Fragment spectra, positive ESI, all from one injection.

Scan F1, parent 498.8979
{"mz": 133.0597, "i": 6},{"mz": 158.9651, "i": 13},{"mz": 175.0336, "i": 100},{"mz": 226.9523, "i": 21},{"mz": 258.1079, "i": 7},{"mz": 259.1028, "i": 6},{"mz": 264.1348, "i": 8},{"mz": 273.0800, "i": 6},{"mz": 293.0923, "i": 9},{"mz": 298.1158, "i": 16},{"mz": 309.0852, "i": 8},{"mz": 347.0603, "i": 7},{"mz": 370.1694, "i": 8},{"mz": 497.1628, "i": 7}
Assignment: Likely inorganic or metal-containing ion. This scan alone may not settle the call. Estimated probability 0.68. It comes off at 1.6 min.

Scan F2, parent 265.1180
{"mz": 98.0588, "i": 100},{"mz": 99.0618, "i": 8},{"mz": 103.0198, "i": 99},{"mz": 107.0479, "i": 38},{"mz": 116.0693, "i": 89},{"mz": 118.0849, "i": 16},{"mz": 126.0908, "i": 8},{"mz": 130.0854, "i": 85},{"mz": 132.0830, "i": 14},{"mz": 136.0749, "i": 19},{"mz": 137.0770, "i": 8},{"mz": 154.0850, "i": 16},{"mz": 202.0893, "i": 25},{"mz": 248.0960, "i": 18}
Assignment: Ion formula probably C10H21N2O4S+. This scan alone may not settle the call. Estimated probability 0.53. It comes off at 1.6 min.
Annotated peaks: 98.0588 C5H8NO+ loss of C5H13NO3S; 103.0198 C4H7OS+ loss of C6H14N2O3; 107.0479 C7H7O+ loss of C3H14N2O3S; 116.0693 C5H10NO2+ loss of C5H11NO2S; 118.0849 C5H12NO2+ loss of C5H9NO2S; 126.0908 C7H12NO+ loss of C3H9NO3S; 130.0854 C6H12NO2+ loss of C4H9NO2S; 132.0830 C6H14NS+ loss of C4H7NO4; 136.0749 C8H10NO+ loss of C2H11NO3S; 154.0850 C8H12NO2+ loss of C2H9NO2S; 202.0893 C9H16NO2S+ loss of CH5NO2; 248.0960 C10H18NO4S+ loss of NH3

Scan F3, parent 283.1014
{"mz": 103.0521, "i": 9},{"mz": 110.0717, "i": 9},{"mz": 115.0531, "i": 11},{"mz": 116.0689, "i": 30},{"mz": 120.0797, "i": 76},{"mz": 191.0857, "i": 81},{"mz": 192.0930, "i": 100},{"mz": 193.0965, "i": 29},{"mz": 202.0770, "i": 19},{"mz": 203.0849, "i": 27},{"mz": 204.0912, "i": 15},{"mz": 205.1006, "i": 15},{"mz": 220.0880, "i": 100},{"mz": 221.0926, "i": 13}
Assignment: Reads as calcium adduct ion (CaC13H23O2S+). Estimated probability 0.59. It comes off at 1.6 min.

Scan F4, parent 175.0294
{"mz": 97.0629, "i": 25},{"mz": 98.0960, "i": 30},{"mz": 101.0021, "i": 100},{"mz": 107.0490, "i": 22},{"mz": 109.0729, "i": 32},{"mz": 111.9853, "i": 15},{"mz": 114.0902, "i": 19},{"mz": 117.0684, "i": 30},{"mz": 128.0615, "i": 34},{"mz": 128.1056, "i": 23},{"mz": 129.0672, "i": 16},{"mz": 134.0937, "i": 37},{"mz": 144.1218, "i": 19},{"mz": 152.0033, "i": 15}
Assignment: Unknown. It comes off at 1.6 min.

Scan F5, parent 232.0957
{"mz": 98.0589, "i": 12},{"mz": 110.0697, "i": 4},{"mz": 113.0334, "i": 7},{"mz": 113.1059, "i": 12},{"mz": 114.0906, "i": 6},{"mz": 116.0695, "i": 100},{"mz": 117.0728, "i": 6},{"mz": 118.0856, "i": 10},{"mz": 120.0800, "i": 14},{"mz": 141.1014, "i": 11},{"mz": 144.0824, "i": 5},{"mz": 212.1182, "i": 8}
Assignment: Formula candidates: C13H14NO3+ (51% of fragment height). Top candidate: [M+H]+ of C13H13NO3. Under C13H14NO3+: assigned ions: 120.0800 C8H10N+, 116.0695 C5H10NO2+, 98.0589 C5H8NO+. It comes off at 1.7 min.

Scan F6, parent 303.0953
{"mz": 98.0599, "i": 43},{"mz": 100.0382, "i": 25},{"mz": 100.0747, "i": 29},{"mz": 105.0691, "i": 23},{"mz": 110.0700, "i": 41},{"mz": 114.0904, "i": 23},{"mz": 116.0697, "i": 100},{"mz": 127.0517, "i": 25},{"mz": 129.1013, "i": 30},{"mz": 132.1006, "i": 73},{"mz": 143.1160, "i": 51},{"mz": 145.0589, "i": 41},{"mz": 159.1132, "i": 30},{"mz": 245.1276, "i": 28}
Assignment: Small ions: 116.0697 C5H10NO2+. Formula candidates: C15H15N2O5+ (86% of fragment height). It comes off at 1.7 min.

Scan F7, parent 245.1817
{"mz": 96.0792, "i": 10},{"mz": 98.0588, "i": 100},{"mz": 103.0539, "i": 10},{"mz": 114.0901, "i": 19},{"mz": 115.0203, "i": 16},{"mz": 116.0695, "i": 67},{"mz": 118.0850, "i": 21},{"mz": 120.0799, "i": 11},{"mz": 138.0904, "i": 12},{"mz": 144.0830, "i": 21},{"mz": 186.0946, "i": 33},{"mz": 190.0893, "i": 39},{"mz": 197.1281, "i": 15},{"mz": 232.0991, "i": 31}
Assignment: No confident match or formula. It comes off at 1.7 min.

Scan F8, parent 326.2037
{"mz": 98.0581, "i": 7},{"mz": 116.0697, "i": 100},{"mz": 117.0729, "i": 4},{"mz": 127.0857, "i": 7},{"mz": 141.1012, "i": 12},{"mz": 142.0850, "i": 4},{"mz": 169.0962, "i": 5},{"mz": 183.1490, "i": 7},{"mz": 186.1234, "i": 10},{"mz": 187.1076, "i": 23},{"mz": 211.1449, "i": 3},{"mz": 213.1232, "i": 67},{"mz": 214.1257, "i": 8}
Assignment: Tentatively Ile-Pro-Pro, CCC(C)C(N)C(=O)N1CCCC1C(=O)N1CCCC1C(=O)O or a related isomer (C16H27N3O4, [M+H]+). Class: Polypeptides. Estimated probability 0.52. It comes off at 1.8 min.
Annotated peaks: 98.0581 C5H8NO+; 116.0697 C5H10NO2+; 127.0857 C6H11N2O+ loss of C10H17NO3; 141.1012 C7H13N2O+ loss of C9H15NO3; 142.0850 C7H12NO2+ loss of C9H16N2O2; 169.0962 C8H13N2O2+ loss of C8H15NO2; 183.1490 C10H19N2O+ loss of C6H9NO3; 186.1234 C8H16N3O2+ loss of C8H12O2; 187.1076 C8H15N2O3+ loss of C8H13NO; 213.1232 C10H17N2O3+ loss of C6H11NO
Structure candidates for C16H27N3O4 [M+H]+, most likely first: Ile-Pro-Pro, CCC(C)C(N)C(=O)N1CCCC1C(=O)N1CCCC1C(=O)O: 38%; Leu-Pro-Pro, CC(C)CC(N)C(=O)N1CCCC1C(=O)N1CCCC1C(=O)O: 30%; none of these: 32%

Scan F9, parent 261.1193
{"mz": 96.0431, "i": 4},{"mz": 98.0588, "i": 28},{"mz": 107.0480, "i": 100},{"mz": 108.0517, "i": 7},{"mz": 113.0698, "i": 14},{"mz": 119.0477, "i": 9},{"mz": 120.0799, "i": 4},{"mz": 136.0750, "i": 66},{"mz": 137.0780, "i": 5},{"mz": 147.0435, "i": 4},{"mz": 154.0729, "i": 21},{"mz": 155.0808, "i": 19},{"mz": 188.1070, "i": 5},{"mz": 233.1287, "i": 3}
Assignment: Likely cyclo(tyrosyl-prolyl), O=C1NC(Cc2ccc(O)cc2)C(=O)N2CCCC12 or a close isomer (C14H16N2O3, [M+H]+). Class: Carboxylic acids and derivatives. Estimated probability 0.87. It comes off at 1.8 min.
Annotated peaks: 96.0431 C5H6NO+ loss of C9H11NO2; 98.0588 C5H8NO+ loss of C9H9NO2; 107.0480 C7H7O+ loss of C7H10N2O2; 113.0698 C5H9N2O+ loss of C9H8O2; 119.0477 C8H7O+ loss of C6H10N2O2; 120.0799 C8H10N+ loss of C6H7NO3; 136.0750 C8H10NO+ loss of C6H7NO2; 147.0435 C9H7O2+ loss of C5H10N2O; 155.0808 C7H11N2O2+ loss of C7H6O; 188.1070 C12H14NO+ loss of C2H3NO2
Structure candidates for C14H16N2O3 [M+H]+, most likely first: cyclo(tyrosyl-prolyl), O=C1NC(Cc2ccc(O)cc2)C(=O)N2CCCC12: 87%; O=C1NC2CCCN(C2=O)C1Cc1ccc(O)cc1: 4%; none of these: 9%

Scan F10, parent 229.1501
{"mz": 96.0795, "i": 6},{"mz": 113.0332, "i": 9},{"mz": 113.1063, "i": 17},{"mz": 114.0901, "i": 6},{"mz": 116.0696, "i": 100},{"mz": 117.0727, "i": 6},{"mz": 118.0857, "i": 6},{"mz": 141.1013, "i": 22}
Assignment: Small ions: 118.0857 C5H12NO2+. It comes off at 1.8 min.

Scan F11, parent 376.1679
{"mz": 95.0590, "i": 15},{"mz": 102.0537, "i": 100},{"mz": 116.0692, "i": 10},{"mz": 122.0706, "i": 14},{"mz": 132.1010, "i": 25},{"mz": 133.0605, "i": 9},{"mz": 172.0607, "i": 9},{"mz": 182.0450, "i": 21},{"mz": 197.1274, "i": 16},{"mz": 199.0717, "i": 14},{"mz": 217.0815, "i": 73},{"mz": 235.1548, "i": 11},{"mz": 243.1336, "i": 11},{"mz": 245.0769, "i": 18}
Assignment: C15H26N3O8+; most likely C15H25N3O8 as [M+H]+. No structure assigned. Class: Polypeptides. Estimated probability 0.96. It comes off at 1.8 min.
Annotated peaks: 95.0590 C5H7N2+; 102.0537 C4H8NO2+; 116.0692 C5H10NO2+; 122.0706 C6H8N3+; 132.1010 C6H14NO2+; 133.0605 C4H9N2O3+; 172.0607 C7H10NO4+; 182.0450 C8H8NO4+ loss of C7H18N2O4; 197.1274 C10H17N2O2+ loss of C5H9NO6; 199.0717 C8H11N2O4+ loss of C7H15NO4; 217.0815 C8H13N2O5+ loss of C7H13NO3; 243.1336 C11H19N2O4+ loss of C4H7NO4
Structure candidates for C15H25N3O8 [M+H]+, most likely first: Asp-Glu-Ile, CCC(C)C(NC(=O)C(CCC(=O)O)NC(=O)C(N)CC(=O)O)C(=O)O: 7%; Asp-Glu-Leu, CC(C)CC(NC(=O)C(CCC(=O)O)NC(=O)C(N)CC(=O)O)C(=O)O: 6%; none of these: 87%

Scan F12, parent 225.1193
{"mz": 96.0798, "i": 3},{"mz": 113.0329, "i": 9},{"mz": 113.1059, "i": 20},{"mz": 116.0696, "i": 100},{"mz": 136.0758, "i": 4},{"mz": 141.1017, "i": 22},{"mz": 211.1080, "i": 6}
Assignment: Small ions: 116.0696 C5H10NO2+, 113.1059 C6H13N2+. Formula candidates: C11H17N2O3+ (92% of fragment height). It comes off at 1.8 min.

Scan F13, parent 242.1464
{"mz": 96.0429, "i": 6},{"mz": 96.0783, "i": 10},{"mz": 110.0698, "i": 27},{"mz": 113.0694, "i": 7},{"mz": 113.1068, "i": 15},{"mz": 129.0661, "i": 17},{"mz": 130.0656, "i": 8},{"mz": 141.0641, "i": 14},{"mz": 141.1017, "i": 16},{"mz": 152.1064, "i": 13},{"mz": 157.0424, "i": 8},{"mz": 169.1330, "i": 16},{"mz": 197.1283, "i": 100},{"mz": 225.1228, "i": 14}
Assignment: Ion formula probably C11H20N3O3+. This scan alone may not settle the call. Estimated probability 0.77. It comes off at 1.9 min.
Annotated peaks: 96.0429 C5H6NO+ loss of C6H14N2O2; 96.0783 C6H10N+ loss of C5H10N2O3; 110.0698 C5H8N3+ loss of C6H12O3; 113.0694 C5H9N2O+ loss of C6H11NO2; 113.1068 C6H13N2+ loss of C5H7NO3; 129.0661 C5H9N2O2+ loss of C6H11NO; 130.0656 C9H8N+ loss of C2H12N2O3; 141.0641 C6H9N2O2+ loss of C5H11NO; 141.1017 C7H13N2O+ loss of C4H7NO2; 152.1064 C9H14NO+ loss of C2H6N2O2; 169.1330 C9H17N2O+ loss of C2H3NO2; 197.1283 C10H17N2O2+ loss of CH3NO; 225.1228 C11H17N2O3+ loss of NH3

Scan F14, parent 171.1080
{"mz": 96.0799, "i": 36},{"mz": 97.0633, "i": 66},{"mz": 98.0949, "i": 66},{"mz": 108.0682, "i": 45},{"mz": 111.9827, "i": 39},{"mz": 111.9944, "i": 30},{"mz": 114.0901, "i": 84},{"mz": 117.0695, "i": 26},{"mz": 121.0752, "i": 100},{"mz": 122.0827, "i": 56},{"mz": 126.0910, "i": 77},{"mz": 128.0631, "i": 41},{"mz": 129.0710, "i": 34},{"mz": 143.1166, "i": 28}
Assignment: Small ions: 98.0949 C6H12N+. It comes off at 1.9 min.

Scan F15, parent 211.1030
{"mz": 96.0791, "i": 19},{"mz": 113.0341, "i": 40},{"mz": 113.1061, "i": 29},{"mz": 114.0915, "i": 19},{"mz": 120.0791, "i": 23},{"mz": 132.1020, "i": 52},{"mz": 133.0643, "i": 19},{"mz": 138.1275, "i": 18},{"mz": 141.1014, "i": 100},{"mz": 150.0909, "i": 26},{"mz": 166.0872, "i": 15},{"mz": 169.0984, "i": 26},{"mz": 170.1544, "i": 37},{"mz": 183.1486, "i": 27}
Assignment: Small ions: 138.1275 C9H16N+, 113.1061 C6H13N2+. It comes off at 2.0 min.

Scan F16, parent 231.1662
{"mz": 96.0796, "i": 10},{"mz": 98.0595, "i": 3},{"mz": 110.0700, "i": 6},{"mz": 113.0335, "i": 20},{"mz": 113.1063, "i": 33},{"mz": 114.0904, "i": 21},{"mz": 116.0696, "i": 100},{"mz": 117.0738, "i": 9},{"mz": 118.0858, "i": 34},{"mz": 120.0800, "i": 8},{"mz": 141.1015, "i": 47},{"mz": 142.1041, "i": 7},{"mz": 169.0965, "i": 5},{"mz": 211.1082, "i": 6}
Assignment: Formula candidates: C11H23N2O3+ (82% of fragment height). It comes off at 2.0 min.

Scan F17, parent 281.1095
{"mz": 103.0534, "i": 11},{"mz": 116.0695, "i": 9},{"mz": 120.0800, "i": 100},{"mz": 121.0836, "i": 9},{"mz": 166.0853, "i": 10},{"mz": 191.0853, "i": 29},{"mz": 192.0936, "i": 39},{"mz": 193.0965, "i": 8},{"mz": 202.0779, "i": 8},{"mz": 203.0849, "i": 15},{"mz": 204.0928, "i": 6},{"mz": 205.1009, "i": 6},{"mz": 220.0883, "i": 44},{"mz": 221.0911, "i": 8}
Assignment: Composition C13H17N2O5+; not identified further. This scan alone may not settle the call. Much of the strong signal is not assigned to this ion. It comes off at 2.0 min.

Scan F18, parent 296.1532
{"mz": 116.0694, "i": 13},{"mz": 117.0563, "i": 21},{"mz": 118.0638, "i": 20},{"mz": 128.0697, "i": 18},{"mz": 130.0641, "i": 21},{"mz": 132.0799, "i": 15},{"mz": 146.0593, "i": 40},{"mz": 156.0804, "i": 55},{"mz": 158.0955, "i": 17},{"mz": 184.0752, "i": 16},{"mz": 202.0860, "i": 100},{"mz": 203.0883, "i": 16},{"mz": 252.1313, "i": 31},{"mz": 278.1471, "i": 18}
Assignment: Small ions: 116.0694 C5H10NO2+. It comes off at 2.1 min.

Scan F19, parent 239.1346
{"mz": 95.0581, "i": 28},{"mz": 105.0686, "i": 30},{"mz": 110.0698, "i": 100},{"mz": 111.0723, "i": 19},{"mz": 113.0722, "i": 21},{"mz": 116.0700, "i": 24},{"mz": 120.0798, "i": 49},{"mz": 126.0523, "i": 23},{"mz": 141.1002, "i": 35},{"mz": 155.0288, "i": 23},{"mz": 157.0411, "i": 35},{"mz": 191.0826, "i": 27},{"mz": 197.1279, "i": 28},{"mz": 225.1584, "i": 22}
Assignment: Small ions: 116.0700 C5H10NO2+. It comes off at 2.1 min.

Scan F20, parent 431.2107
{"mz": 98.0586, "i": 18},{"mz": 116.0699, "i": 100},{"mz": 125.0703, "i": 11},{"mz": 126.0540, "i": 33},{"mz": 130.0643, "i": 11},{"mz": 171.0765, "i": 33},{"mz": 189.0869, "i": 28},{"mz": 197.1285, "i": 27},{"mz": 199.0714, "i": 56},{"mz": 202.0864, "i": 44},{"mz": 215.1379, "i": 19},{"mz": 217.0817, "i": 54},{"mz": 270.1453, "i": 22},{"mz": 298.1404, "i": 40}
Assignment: C18H31N4O8+; most likely C18H30N4O8 as [M+H]+. No structure assigned. Estimated probability 0.84. It comes off at 2.1 min.
Annotated peaks: 98.0586 C5H8NO+; 116.0699 C5H10NO2+; 125.0703 C6H9N2O+; 126.0540 C6H8NO2+; 130.0643 C9H8N+; 171.0765 C7H11N2O3+; 189.0869 C7H13N2O4+; 197.1285 C10H17N2O2+; 199.0714 C8H11N2O4+; 202.0864 C12H12NO2+; 215.1379 C10H19N2O3+; 217.0817 C8H13N2O5+

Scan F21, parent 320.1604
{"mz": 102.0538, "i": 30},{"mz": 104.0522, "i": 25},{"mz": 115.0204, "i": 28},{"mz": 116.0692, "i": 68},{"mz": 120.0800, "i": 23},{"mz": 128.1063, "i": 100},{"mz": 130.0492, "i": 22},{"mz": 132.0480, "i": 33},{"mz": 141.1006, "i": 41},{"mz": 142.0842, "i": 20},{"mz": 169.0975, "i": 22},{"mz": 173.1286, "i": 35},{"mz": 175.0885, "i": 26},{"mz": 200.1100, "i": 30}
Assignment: Formula candidates: C13H26N3O4S+ (100% of fragment height). Top candidate: [M+H]+ of C13H25N3O4S. Under C13H26N3O4S+: fragments: 200.1100 C10H18NOS+, 175.0885 C7H15N2OS+, 173.1286 C8H17N2O2+, 169.0975 C8H13N2O2+, 142.0842 C7H12NO2+, 141.1006 C7H13N2O+, 132.0480 C5H10NOS+, 130.0492 C5H8NO3+, 128.1063 C7H14NO+, 120.0800 C8H10N+, 116.0692 C5H10NO2+, 115.0204 C5H7OS+, 104.0522 C4H10NS+, 102.0538 C4H8NO2+. It comes off at 2.2 min.

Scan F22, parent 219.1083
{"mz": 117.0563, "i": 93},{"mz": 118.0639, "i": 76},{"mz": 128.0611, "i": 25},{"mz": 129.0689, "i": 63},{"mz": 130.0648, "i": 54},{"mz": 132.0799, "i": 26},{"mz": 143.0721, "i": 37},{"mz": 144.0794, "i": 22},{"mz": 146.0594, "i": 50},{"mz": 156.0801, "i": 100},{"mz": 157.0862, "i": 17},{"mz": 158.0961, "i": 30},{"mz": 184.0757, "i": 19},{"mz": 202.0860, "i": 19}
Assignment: C12H15N2O2+; most likely C12H14N2O2 as [M+H]+. No structure assigned. Estimated probability 0.72. It comes off at 2.2 min.
Annotated peaks: 118.0639 C8H8N+ loss of C4H7NO2; 129.0689 C10H9+ loss of C2H6N2O2; 130.0648 C9H8N+ loss of C3H7NO2; 132.0799 C9H10N+ loss of C3H5NO2; 144.0794 C10H10N+ loss of C2H5NO2; 146.0594 C9H8NO+ loss of C3H7NO; 156.0801 C11H10N+ loss of CH5NO2; 158.0961 C11H12N+ loss of CH3NO2; 184.0757 C12H10NO+ loss of H2O + NH3; 202.0860 C12H12NO2+ loss of NH3

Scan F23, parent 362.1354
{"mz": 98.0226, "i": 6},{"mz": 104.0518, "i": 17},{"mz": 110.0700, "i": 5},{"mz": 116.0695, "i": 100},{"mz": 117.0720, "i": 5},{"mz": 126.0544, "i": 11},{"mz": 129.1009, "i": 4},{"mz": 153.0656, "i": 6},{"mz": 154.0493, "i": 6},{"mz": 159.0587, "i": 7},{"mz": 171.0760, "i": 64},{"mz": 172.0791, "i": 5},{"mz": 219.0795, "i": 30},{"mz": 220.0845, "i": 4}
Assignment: Tentatively Asp-Met-Pro, CSCCC(NC(=O)C(N)CC(=O)O)C(=O)N1CCCC1C(=O)O or a related isomer (C14H23N3O6S, [M+H]+). Class: Carboxylic acids and derivatives. Estimated probability 0.52. It comes off at 2.4 min.
Annotated peaks: 98.0226 C4H4NO2+; 104.0518 C4H10NS+; 110.0700 C5H8N3+; 116.0695 C5H10NO2+; 126.0544 C6H8NO2+; 153.0656 C7H9N2O2+; 154.0493 C7H8NO3+; 159.0587 C6H11N2OS+; 171.0760 C7H11N2O3+ loss of C7H13NO3S; 219.0795 C8H15N2O3S+ loss of C6H9NO3
Structure candidates for C14H23N3O6S [M+H]+, most likely first: Asp-Met-Pro, CSCCC(NC(=O)C(N)CC(=O)O)C(=O)N1CCCC1C(=O)O: 41%; Met-Asp-Pro, CSCCC(N)C(=O)NC(CC(=O)O)C(=O)N1CCCC1C(=O)O: 4%; none of these: 55%

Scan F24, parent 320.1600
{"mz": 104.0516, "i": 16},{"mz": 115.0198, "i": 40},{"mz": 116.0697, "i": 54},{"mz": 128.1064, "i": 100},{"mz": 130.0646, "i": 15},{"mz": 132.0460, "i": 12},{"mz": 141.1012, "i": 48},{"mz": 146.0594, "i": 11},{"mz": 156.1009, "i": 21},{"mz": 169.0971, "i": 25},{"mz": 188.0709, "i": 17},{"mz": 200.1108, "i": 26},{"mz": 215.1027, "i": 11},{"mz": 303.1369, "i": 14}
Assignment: Formula candidates: C13H26N3O4S+ (100% of fragment height). Top candidate: [M+H]+ of C13H25N3O4S. Under C13H26N3O4S+: peaks explained: 303.1369 C13H23N2O4S+, 215.1027 C9H15N2O4+, 200.1108 C10H18NOS+, 188.0709 C8H14NO2S+, 169.0971 C8H13N2O2+, 156.1009 C8H14NO2+, 146.0594 C9H8NO+, 141.1012 C7H13N2O+, 132.0460 C5H10NOS+, 130.0646 C9H8N+, 128.1064 C7H14NO+, 116.0697 C5H10NO2+, 115.0198 C5H7OS+, 104.0516 C4H10NS+. It comes off at 2.6 min.

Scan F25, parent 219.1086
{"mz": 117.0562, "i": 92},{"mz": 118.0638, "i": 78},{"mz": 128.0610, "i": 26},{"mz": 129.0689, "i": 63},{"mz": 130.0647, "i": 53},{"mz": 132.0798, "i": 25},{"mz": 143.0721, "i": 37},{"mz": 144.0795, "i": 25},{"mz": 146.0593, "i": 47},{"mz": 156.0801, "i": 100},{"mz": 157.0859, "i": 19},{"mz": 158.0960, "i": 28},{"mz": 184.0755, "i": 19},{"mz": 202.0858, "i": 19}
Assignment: C12H15N2O2+; most likely C12H14N2O2 as [M+H]+. No structure assigned. Estimated probability 0.72. It comes off at 2.7 min.
Annotated peaks: 118.0638 C8H8N+ loss of C4H7NO2; 129.0689 C10H9+ loss of C2H6N2O2; 130.0647 C9H8N+ loss of C3H7NO2; 132.0798 C9H10N+ loss of C3H5NO2; 144.0795 C10H10N+ loss of C2H5NO2; 146.0593 C9H8NO+ loss of C3H7NO; 156.0801 C11H10N+ loss of CH5NO2; 158.0960 C11H12N+ loss of CH3NO2; 184.0755 C12H10NO+ loss of H2O + NH3; 202.0858 C12H12NO2+ loss of NH3

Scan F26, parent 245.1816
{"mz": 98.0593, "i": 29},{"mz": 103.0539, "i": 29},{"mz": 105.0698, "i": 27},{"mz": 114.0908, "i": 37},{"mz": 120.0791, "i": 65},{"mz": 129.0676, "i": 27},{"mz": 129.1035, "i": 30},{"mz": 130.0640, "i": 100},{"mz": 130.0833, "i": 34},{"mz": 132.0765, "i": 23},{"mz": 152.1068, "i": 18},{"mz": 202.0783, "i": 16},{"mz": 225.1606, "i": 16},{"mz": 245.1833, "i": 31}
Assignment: Formula candidates: C12H25N2O3+ (74% of fragment height). It comes off at 2.7 min.

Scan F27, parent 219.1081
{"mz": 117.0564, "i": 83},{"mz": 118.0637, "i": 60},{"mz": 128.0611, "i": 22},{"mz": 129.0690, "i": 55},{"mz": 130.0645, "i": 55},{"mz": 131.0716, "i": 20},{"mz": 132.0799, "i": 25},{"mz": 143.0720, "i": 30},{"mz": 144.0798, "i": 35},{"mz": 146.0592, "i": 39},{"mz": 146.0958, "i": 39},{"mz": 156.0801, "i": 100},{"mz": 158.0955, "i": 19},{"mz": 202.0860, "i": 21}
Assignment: C12H15N2O2+; most likely C12H14N2O2 as [M+H]+. No structure assigned. Estimated probability 0.72. It comes off at 3.1 min.
Annotated peaks: 118.0637 C8H8N+ loss of C4H7NO2; 129.0690 C10H9+ loss of C2H6N2O2; 130.0645 C9H8N+ loss of C3H7NO2; 132.0799 C9H10N+ loss of C3H5NO2; 144.0798 C10H10N+ loss of C2H5NO2; 146.0592 C9H8NO+ loss of C3H7NO; 146.0958 C10H12N+ loss of C2H3NO2; 156.0801 C11H10N+ loss of CH5NO2; 158.0955 C11H12N+ loss of CH3NO2; 202.0860 C12H12NO2+ loss of NH3

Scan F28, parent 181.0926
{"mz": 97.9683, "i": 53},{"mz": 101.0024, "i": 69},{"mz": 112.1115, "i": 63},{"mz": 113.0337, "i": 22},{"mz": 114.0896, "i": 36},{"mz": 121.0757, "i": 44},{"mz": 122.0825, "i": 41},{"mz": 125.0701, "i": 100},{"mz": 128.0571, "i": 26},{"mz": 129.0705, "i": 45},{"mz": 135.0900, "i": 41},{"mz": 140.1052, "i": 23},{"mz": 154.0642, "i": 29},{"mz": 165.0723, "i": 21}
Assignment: Small ions: 112.1115 C7H14N+. It comes off at 3.2 min.

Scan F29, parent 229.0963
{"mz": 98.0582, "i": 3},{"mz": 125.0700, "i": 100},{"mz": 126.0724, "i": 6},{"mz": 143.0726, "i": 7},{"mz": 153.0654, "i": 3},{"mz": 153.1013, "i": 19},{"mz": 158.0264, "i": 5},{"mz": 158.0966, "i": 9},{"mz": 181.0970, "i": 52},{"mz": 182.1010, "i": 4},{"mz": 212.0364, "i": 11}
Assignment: Tentatively cyclo(methionylpropyl), CSCCC1NC(=O)C2CCCN2C1=O or a related isomer (C10H16N2O2S, [M+H]+). Estimated probability 0.56. It comes off at 3.2 min.
Annotated peaks: 125.0700 C6H9N2O+ loss of C4H8OS; 153.1013 C8H13N2O+ loss of C2H4OS; 158.0264 C6H8NO2S+ loss of C4H9N; 181.0970 C9H13N2O2+ loss of CH4S
Structure candidates for C10H16N2O2S [M+H]+, most likely first: cyclo(methionylpropyl), CSCCC1NC(=O)C2CCCN2C1=O: 56%; none of these: 44%

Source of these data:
Source: Photorhabdus or Xenorhabdus
Mass spectrometer: impact
Preparation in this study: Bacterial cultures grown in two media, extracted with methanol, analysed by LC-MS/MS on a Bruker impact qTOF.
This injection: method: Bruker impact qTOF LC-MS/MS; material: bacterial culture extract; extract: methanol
Data set: PhotoXeno Thai screen
Keywords: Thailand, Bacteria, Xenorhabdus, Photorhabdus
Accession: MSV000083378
